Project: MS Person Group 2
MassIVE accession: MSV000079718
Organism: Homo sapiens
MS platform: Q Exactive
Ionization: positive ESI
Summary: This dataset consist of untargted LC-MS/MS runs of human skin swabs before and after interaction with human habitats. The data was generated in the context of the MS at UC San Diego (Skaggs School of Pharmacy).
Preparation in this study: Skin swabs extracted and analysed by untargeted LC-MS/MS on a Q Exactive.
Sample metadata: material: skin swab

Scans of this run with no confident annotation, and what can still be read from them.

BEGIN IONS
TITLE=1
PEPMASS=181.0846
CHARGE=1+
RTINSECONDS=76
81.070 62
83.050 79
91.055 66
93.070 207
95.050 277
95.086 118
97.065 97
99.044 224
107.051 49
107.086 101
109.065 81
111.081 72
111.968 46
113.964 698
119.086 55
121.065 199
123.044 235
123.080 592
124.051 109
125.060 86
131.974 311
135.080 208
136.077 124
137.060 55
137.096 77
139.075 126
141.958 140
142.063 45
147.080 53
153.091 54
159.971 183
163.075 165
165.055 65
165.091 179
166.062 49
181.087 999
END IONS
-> Neutral losses: H2O to 163.075, C2H2O to 139.075. Fragments with one fitting formula: 137.096 C9H13O+, 125.060 C7H9O2+, 124.051 C5H6N3O+, 123.044 C7H7O2+, 121.065 C8H9O+, 119.086 C9H11+, 111.081 C7H11O+, 109.065 C7H9O+, 107.086 C8H11+, 99.044 C5H7O2+, 97.065 C6H9O+, 95.086 C7H11+, 95.050 C6H7O+, 93.070 C7H9+, 91.055 C7H7+, 83.050 C5H7O+, 81.070 C6H9+.

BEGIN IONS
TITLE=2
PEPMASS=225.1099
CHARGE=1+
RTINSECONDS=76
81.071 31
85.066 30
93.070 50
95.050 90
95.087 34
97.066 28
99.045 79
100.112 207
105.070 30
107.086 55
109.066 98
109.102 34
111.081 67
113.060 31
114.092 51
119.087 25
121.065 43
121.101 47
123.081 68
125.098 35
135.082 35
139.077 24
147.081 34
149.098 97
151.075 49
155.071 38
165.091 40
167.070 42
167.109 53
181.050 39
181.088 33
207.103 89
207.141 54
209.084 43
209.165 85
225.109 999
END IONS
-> Tentative composition C10H18NaO4+. This scan alone may not settle the call.

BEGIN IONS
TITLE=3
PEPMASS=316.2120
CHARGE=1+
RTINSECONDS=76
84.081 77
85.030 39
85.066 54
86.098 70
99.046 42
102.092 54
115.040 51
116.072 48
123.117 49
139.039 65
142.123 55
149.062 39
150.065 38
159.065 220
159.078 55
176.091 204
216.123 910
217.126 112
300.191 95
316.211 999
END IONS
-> [M+H]+ of C16H29NO5; best candidate, uncertain: COC(=O)CCC(=O)OCCN1C(C)(C)CC(O)CC1(C)C.
Structure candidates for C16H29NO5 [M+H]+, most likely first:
  0.62 COC(=O)CCC(=O)OCCN1C(C)(C)CC(O)CC1(C)C
  0.06 C=C(CC(=O)OC)OOCCN1C(C)(C)CC(O)CC1(C)C
  0.03 COC(=O)CCC(=O)OCCN1C(C)(C)CCC(O)C1(C)C
  0.29 none of these
Annotated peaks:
  316.211 = C16H30NO5+ precursor
  216.123 = C10H18NO4+ (loss of C6H12O)
  176.091 = C7H14NO4+ (loss of C9H16O)
  159.065 = C7H11O4+ (loss of C9H19NO)
  142.123 = C8H16NO+ (loss of C8H14O4)
  139.039 = C7H7O3+ (loss of C9H23NO2)
  123.117 = C9H15+ (loss of C7H15NO5)
  102.092 = C5H12NO+
  84.081 = C5H10N+

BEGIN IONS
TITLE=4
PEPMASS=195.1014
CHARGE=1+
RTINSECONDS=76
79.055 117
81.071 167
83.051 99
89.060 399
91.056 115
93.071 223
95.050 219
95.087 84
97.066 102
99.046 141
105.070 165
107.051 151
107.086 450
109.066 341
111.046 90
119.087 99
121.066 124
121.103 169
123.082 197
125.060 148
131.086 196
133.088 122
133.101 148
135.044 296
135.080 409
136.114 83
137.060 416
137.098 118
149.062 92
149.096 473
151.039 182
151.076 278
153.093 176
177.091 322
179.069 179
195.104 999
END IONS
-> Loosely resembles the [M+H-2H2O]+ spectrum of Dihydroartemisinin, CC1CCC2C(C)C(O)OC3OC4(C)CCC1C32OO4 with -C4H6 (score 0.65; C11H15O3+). Ranked ion formulas (unconfirmed): C11H15O3+ (score 0.89, explains 65%). Under C11H15O3+: assigned ions: 177.091 C11H13O2+, 151.076 C9H11O2+, 151.039 C8H7O3+, 149.096 C10H13O+, 137.060 C8H9O2+, 135.044 C8H7O2+, 133.101 C10H13+, 131.086 C10H11+, 125.060 C7H9O2+, 107.086 C8H11+, 105.070 C8H9+, 95.050 C6H7O+. Neutral losses: H2O to 177.091, CH2O2 to 149.096, CH2O2 + H2O to 131.086.

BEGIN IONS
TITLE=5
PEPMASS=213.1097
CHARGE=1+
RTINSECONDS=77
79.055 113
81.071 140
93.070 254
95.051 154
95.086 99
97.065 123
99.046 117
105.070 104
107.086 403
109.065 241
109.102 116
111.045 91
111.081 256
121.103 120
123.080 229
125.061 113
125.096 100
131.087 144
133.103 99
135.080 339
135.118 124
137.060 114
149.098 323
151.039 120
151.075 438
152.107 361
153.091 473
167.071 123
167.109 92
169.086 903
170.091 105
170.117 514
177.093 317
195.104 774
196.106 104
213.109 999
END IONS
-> Tentative composition C9H18NaO4+. The call may need more than this one scan.

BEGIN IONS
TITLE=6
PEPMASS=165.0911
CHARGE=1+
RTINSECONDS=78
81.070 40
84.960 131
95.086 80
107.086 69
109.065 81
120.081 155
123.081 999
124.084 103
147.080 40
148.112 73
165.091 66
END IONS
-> Ranked ion formulas (unconfirmed): C10H13O2+ (score 0.84, explains 65%). Under C10H13O2+: fragment formulas: 147.080 C10H11O+, 109.065 C7H9O+, 107.086 C8H11+, 95.086 C7H11+, 81.070 C6H9+.

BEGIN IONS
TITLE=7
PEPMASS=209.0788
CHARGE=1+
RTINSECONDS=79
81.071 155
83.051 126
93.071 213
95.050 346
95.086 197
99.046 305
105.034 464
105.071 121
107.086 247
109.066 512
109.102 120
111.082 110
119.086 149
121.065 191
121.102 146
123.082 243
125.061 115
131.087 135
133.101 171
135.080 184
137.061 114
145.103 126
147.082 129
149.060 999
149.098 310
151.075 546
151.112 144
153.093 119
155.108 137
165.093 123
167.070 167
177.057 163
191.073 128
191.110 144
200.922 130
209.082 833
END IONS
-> Fragments with one fitting formula: 107.086 C8H11+, 95.086 C7H11+, 95.050 C6H7O+.

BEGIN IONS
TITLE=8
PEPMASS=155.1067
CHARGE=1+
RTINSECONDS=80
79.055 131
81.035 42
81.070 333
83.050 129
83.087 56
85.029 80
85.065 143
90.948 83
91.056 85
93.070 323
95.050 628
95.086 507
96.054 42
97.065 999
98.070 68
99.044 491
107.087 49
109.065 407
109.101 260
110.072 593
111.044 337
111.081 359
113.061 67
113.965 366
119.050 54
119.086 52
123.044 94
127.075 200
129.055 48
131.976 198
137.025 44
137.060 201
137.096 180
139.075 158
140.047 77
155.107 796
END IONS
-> C9H15O2+; most likely C9H14O2 as [M+H]+. No structure assigned.
Annotated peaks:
  155.107 = C9H15O2+ precursor
  139.075 = C8H11O2+ (loss of CH4)
  137.096 = C9H13O+ (loss of H2O)
  127.075 = C7H11O2+ (loss of C2H4)
  119.086 = C9H11+ (loss of 2 H2O)
  111.081 = C7H11O+ (loss of C2H4O)
  111.044 = C6H7O2+ (loss of C3H8)
  109.101 = C8H13+ (loss of CH2O2)
  109.065 = C7H9O+ (loss of C2H6O)
  99.044 = C5H7O2+ (loss of C4H8)
  97.065 = C6H9O+ (loss of C3H6O)
  95.086 = C7H11+ (loss of C2H4O2)
  95.050 = C6H7O+ (loss of C3H8O)
  93.070 = C7H9+ (loss of C2H6O2)
  85.065 = C5H9O+ (loss of C4H6O)
  85.029 = C4H5O2+ (loss of C5H10)
  83.050 = C5H7O+ (loss of C4H8O)
  81.070 = C6H9+ (loss of C3H6O2)
  79.055 = C6H7+ (loss of C3H8O2)

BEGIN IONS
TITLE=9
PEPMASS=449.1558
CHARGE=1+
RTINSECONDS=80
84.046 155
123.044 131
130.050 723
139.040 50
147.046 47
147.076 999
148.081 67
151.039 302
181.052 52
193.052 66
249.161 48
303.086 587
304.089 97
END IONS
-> C21H25N2O9+; most likely C21H24N2O9 as [M+H]+. No structure assigned.
Structure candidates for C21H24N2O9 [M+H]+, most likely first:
  0.15 NC(=O)CCC(NCc1c(O)cc(O)c2c1OC(c1ccc(O)c(O)c1)C(O)C2)C(=O)O (in silico)
  0.85 none of these
Annotated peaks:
  303.086 = C16H15O6+ (loss of C5H10N2O3)
  151.039 = C8H7O3+
  147.076 = C5H11N2O3+
  130.050 = C5H8NO3+
  123.044 = C7H7O2+

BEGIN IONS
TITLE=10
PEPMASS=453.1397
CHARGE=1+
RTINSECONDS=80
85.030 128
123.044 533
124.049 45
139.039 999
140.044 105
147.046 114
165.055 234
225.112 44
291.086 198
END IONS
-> [M+H]+ of C21H24O11; a weak lead is Catechin 7-O-glucopyranoside, OCC1OC(Oc2cc(O)c3c(c2)OC(c2ccc(O)c(O)c2)C(O)C3)C(O)C(O)C1O or something close to it. Likely class: Flavonoids.
Structure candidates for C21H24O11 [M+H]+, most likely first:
  0.50 Catechin 7-O-glucopyranoside, OCC1OC(Oc2cc(O)c3c(c2)OC(c2ccc(O)c(O)c2)C(O)C3)C(O)C(O)C1O
  0.17 Catechin-5-O-glucoside, OCC1OC(Oc2cc(O)cc3c2CC(O)C(c2ccc(O)c(O)c2)O3)C(O)C(O)C1O
  0.07 Catechin 4'-O-glucopyranoside, OCC1OC(Oc2ccc(C3Oc4cc(O)cc(O)c4CC3O)cc2O)C(O)C(O)C1O
  0.05 Catechin 3'-glucoside, OCC1OC(Oc2cc(C3Oc4cc(O)cc(O)c4CC3O)ccc2O)C(O)C(O)C1O
  0.21 none of these
Annotated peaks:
  291.086 = C15H15O6+ (loss of C6H10O5)
  225.112 = C12H17O4+
  165.055 = C9H9O3+
  139.039 = C7H7O3+
  123.044 = C7H7O2+

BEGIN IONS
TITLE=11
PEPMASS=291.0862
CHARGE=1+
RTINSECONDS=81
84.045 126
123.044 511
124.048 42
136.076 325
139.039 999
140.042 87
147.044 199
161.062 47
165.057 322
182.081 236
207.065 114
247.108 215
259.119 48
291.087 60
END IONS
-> [M+H]+ of C15H14O6; best candidate, uncertain: epicatechin, Oc1cc(O)c2c(c1)OC(c1ccc(O)c(O)c1)C(O)C2.
Structure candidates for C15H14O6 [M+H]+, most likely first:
  0.61 epicatechin, Oc1cc(O)c2c(c1)OC(c1ccc(O)c(O)c1)C(O)C2
  0.03 Oc1cc(O)c(CC2OC2c2ccc(O)c(O)c2)c(O)c1
  0.03 2-(2,3-dihydroxyphenyl)-3,4-dihydro-2H-chromene-3,5,7-triol, Oc1cc(O)c2c(c1)OC(c1cccc(O)c1O)C(O)C2
  0.33 none of these
Annotated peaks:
  291.087 = C15H15O6+ precursor
  207.065 = C11H11O4+ (loss of C4H4O2)
  147.044 = C9H7O2+ (loss of C6H8O4)
  139.039 = C7H7O3+ (loss of C8H8O3)
  123.044 = C7H7O2+ (loss of C8H8O4)

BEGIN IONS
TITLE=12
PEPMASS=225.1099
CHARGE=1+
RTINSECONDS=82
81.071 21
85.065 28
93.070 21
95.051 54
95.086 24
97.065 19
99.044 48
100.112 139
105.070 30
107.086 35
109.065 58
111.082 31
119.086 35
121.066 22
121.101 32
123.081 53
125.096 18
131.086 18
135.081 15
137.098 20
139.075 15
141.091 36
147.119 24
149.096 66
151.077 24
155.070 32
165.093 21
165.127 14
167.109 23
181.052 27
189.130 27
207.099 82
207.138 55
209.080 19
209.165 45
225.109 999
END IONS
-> Tentative composition C10H18NaO4+.
Annotated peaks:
  225.109 = C10H18NaO4+ precursor
  207.099 = C10H16NaO3+ (loss of H2O)
  155.070 = C8H11O3+ (loss of C2H7NaO)
  149.096 = C10H13O+ (loss of H5NaO3)
  141.091 = C8H13O2+ (loss of C2H5NaO2)
  139.075 = C8H11O2+ (loss of C2H7NaO2)
  131.086 = C10H11+ (loss of H7NaO4)
  121.101 = C9H13+ (loss of CH5NaO4)
  119.086 = C9H11+ (loss of CH7NaO4)
  109.065 = C7H9O+ (loss of C3H9NaO3)
  107.086 = C8H11+ (loss of C2H7NaO4)
  105.070 = C8H9+ (loss of C2H9NaO4)
  99.044 = C5H7O2+ (loss of C5H11NaO2)
  97.065 = C6H9O+ (loss of C4H9NaO3)
  95.086 = C7H11+ (loss of C3H7NaO4)
  93.070 = C7H9+ (loss of C3H9NaO4)
  85.065 = C5H9O+ (loss of C5H9NaO3)

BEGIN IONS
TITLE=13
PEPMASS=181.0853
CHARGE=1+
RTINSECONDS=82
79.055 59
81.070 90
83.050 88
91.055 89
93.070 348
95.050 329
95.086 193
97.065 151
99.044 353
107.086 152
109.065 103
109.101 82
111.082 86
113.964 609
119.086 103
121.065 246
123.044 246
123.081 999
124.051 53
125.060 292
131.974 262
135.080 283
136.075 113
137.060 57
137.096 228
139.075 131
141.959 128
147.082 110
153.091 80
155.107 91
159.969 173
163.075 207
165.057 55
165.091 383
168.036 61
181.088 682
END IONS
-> Neutral losses: H2O to 163.075, CO2 to 137.096, C2H4O2 to 121.065, C3H2O3 to 95.086. Fragments with one fitting formula: 153.091 C9H13O2+, 137.096 C9H13O+, 137.060 C8H9O2+, 125.060 C7H9O2+, 123.044 C7H7O2+, 121.065 C8H9O+, 119.086 C9H11+, 109.101 C8H13+, 109.065 C7H9O+, 107.086 C8H11+, 99.044 C5H7O2+, 97.065 C6H9O+, 95.086 C7H11+, 95.050 C6H7O+, 93.070 C7H9+, 91.055 C7H7+, 83.050 C5H7O+, 81.070 C6H9+, 79.055 C6H7+.

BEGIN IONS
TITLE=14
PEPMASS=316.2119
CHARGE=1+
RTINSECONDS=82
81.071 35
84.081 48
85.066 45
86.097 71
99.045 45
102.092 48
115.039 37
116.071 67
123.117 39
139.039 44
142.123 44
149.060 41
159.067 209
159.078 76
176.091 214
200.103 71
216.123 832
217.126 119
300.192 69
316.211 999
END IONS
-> [M+H]+ of C16H29NO5; best candidate, uncertain: COC(=O)CCC(=O)OCCN1C(C)(C)CC(O)CC1(C)C.
Structure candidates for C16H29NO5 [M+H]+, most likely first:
  0.62 COC(=O)CCC(=O)OCCN1C(C)(C)CC(O)CC1(C)C
  0.06 C=C(CC(=O)OC)OOCCN1C(C)(C)CC(O)CC1(C)C
  0.03 COC(=O)CCC(=O)OCCN1C(C)(C)CCC(O)C1(C)C
  0.29 none of these
Annotated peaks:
  316.211 = C16H30NO5+ precursor
  216.123 = C10H18NO4+ (loss of C6H12O)
  176.091 = C7H14NO4+ (loss of C9H16O)
  159.067 = C10H9NO+•
  149.060 = C9H9O2+ (loss of C7H21NO3)
  142.123 = C8H16NO+ (loss of C8H14O4)
  139.039 = C7H7O3+ (loss of C9H23NO2)
  123.117 = C9H15+ (loss of C7H15NO5)
  116.071 = C5H10NO2+
  115.039 = C5H7O3+
  102.092 = C5H12NO+
  99.045 = C5H7O2+
  86.097 = C5H12N+
  84.081 = C5H10N+
  81.071 = C6H9+

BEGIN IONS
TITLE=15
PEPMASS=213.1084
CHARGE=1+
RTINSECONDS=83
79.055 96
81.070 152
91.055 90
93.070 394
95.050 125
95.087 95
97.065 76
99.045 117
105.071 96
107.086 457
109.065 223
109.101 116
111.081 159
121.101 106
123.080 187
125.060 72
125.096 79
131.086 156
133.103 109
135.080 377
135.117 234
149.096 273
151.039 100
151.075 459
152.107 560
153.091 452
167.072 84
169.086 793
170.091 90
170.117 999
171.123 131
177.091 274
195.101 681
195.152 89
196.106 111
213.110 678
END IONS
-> Unknown.
